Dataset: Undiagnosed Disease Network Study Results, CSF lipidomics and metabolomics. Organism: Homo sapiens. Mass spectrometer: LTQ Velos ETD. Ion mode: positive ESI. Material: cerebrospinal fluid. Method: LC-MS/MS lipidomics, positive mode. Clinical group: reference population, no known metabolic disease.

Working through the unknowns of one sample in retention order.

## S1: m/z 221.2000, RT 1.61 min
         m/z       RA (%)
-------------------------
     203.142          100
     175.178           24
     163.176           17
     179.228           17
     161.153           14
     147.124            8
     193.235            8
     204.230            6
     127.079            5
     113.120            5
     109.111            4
Low-mass fragments fit 161.153 C9H21O2+.

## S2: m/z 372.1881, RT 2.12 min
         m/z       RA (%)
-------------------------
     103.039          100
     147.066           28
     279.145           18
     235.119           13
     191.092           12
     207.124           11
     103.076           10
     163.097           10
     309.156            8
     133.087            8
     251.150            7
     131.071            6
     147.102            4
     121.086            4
Low-mass fragments fit 103.039 C4H7O3+. Ranked ion formulas (unconfirmed): C14H30NO10+, score 0.33.

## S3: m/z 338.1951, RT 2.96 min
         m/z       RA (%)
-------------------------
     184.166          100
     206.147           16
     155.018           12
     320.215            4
Best ion formula, uncertain: C16H29NNaO5+. A better scan would help confirm this.

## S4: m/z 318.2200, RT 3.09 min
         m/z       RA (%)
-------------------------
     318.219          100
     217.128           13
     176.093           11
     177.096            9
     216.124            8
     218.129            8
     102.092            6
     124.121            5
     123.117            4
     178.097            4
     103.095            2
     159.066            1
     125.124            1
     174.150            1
Low-mass fragments fit 174.150 C9H20NO2+, 123.117 C9H15+.

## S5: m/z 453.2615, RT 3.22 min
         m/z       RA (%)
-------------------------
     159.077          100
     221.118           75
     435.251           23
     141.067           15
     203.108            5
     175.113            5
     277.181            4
Precursor loses H2O to 435.251. Ranked ion formulas (unconfirmed): C23H37N2O7+, score 0.47.

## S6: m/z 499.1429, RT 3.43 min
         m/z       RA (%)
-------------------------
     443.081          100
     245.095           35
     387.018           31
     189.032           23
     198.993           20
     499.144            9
Precursor loses C4H8 to 443.081. Ranked ion formulas (unconfirmed): C15H32O16P+, score 0.14.

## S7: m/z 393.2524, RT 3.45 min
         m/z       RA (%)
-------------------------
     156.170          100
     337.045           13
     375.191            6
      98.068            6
Best ion formula, uncertain: C20H33N4O4+. A better scan would help confirm this. Some main peaks are unassigned, so the spectrum may be mixed.

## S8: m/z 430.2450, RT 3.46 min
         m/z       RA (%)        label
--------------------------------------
     216.124          100 C10H18NO4+
     430.245           31  precursor
     123.117           17     C9H15+
     176.093            6  C7H14NO4+
     242.140            5 C12H20NO4+
     159.066            5   C7H11O4+
[M+H]+ of C21H35NO8, probably COC(=O)CCC(=O)OCCN1C(C)(C)CC(OC(=O)CCC(=O)OC)CC1(C)C. Likely class: Carboxylic acids and derivatives.
Ranked candidates for C21H35NO8 [M+H]+: COC(=O)CCC(=O)OCCN1C(C)(C)CC(OC(=O)CCC(=O)OC)CC1(C)C (0.76); something else (0.24)

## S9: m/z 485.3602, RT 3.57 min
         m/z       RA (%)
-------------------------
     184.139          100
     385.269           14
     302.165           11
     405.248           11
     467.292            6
Composition C26H49N2O6+; not identified further. A better scan would help confirm this. Some main peaks are unassigned, so the spectrum may be mixed.

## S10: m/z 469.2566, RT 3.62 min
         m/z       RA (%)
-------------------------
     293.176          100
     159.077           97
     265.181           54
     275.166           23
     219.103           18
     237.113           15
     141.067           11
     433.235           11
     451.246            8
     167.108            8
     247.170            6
Precursor loses 2 H2O to 433.235. Ranked ion formulas (unconfirmed): C23H37N2O8+, score 0.40.

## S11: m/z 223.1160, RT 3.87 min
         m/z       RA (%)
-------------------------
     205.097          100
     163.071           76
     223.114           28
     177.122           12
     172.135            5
Composition C13H19OS+; not identified further. A better scan would help confirm this. Some main peaks are unassigned, so the spectrum may be mixed.

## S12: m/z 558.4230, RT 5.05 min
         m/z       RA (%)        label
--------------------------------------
     133.087          100   C6H13O3+
     177.113           28   C8H17O4+
     117.092           11   C6H13O2+
     215.202            8  C13H27O2+
     127.149            4     C9H19+
Tentatively CCCCCCCCCOCCOCCOCCOCCOCCOCCOCCOCCOCCO (C27H56O10, [M+NH4]+). Likely class: Organooxygen compounds.
Ranked candidates for C27H56O10 [M+NH4]+: CCCCCCCCCOCCOCCOCCOCCOCCOCCOCCOCCOCCO (0.62); something else (0.38)

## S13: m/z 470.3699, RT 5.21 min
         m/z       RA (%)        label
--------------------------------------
     133.087          100   C6H13O3+
     177.113           31   C8H17O4+
     215.201           11  C13H27O2+
     327.203           10  C14H31O8+
     117.091            8   C6H13O2+
     453.344            7 C23H49O8+ (NH3 lost)
     171.175            5   C11H23O+
     259.228            5
     127.149            5     C9H19+
     283.176            4  C12H27O7+
     413.057            4
     221.139            4  C10H21O5+
Tentatively CCCCCCCCCOCCOCCOCCOCCOCCOCCOCCO (C23H48O8, [M+NH4]+). Likely class: Organooxygen compounds.
Ranked candidates for C23H48O8 [M+NH4]+: CCCCCCCCCOCCOCCOCCOCCOCCOCCOCCO (0.54); something else (0.46)

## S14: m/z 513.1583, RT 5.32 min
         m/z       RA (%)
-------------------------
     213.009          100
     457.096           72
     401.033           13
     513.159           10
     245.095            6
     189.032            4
Precursor loses C4H8 to 457.096. Ranked ion formulas (unconfirmed): C16H34O16P+, score 0.09.

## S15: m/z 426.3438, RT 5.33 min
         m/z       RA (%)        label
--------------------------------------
     133.087          100   C6H13O3+
     177.113           28   C8H17O4+
     283.176           21  C12H27O7+
     215.202           12  C13H27O2+
     409.318           12 C21H45O7+ (NH3 lost)
     195.124            6   C8H19O5+
     239.150            5  C10H23O6+
     117.092            5   C6H13O2+
     127.149            5     C9H19+
     259.228            4
Tentatively CCCCCCCCCOCCOCCOCCOCCOCCOCCO (C21H44O7, [M+NH4]+). Likely class: Organooxygen compounds.
Ranked candidates for C21H44O7 [M+NH4]+: CCCCCCCCCOCCOCCOCCOCCOCCOCCO (0.53); CC(C)CCCCCCOCCOCCOCCOCCOCCOCCO (in silico) (0.03); something else (0.44)

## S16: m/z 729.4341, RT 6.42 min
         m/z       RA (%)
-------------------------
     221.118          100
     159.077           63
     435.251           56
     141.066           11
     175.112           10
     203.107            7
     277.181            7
Ranked ion formulas (unconfirmed): C43H62NaO8+, score 0.09.

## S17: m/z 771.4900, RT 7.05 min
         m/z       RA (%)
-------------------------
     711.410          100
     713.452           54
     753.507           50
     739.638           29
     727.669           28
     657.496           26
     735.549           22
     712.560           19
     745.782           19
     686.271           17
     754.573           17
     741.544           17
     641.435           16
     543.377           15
Best ion formula, uncertain: C42H67N4O9+. Another ion of the same compound would help confirm this.

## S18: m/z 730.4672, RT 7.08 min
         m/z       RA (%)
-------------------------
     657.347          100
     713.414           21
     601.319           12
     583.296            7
Composition C40H64N3O9+; not identified further. A better scan would help confirm this. Some main peaks are unassigned, so the spectrum may be mixed.

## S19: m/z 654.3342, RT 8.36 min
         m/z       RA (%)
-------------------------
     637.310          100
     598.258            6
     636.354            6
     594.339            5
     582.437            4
Precursor loses NH3 to 637.310. Ranked ion formulas (unconfirmed): C42H44N3O4+, score 0.45; C35H48N3O9+, score 0.20.

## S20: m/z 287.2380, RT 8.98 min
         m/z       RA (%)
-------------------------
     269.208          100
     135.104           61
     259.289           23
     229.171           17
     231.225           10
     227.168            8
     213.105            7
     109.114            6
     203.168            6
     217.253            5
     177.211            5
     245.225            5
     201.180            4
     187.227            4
Composition C20H31O+; not identified further. A better scan would help confirm this.

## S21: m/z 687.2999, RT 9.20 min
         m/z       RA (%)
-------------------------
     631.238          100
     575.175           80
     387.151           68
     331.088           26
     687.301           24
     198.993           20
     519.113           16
Precursor loses C4H8 to 631.238. Ranked ion formulas (unconfirmed): C29H52O16P+, score 0.26.

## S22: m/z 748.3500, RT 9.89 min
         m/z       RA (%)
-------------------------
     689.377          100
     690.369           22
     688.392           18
Ranked ion formulas (unconfirmed): C33H59NNaO14S+, score 0.12.

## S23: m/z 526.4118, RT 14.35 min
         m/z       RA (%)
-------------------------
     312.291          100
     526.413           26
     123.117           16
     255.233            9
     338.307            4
Ranked ion formulas (unconfirmed): C30H56NO6+, score 0.71. Under C30H56NO6+: main product ions: 338.307 C21H40NO2+, 312.291 C19H38NO2+, 255.233 C16H31O2+, 123.117 C9H15+.

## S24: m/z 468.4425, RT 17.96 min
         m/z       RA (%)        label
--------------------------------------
     368.350          100 C23H46NO2+
     328.318           16
     311.284           13
     412.378            7 C25H50NO3+ (C4H8 lost)
Likely CCCCCCCCCCCCCCCCCC(=O)OCCN1C(C)(C)CC(O)CC1(C)C or a close isomer (C29H57NO3, [M+H]+).
Ranked candidates for C29H57NO3 [M+H]+: CCCCCCCCCCCCCCCCCC(=O)OCCN1C(C)(C)CC(O)CC1(C)C (0.71); something else (0.29)

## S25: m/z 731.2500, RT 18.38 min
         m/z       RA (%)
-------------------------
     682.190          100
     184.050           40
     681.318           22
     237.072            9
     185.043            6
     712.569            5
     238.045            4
Ranked ion formulas (unconfirmed): C34H44NaO16+, score 0.21.

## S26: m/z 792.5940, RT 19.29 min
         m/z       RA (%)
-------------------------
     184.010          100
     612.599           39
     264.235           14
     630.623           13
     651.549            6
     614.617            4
Best ion formula, uncertain: C46H83NO7P+. A better scan would help confirm this. Some main peaks are unassigned, so the spectrum may be mixed.

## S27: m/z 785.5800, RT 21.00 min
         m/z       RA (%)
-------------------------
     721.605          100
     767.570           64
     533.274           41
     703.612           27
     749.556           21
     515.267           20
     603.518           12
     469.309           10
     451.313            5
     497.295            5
Precursor loses H2O to 767.570, 2 H2O to 749.556.

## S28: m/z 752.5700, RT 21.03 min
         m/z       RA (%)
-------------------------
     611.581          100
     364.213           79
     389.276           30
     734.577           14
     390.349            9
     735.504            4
Ranked ion formulas (unconfirmed): C43H78NO9+, score 0.32.

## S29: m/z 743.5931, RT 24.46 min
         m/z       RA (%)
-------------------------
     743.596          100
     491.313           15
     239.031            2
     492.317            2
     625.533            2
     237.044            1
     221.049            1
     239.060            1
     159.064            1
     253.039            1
Ranked ion formulas (unconfirmed): C41H85NaO7P+, score 0.09.
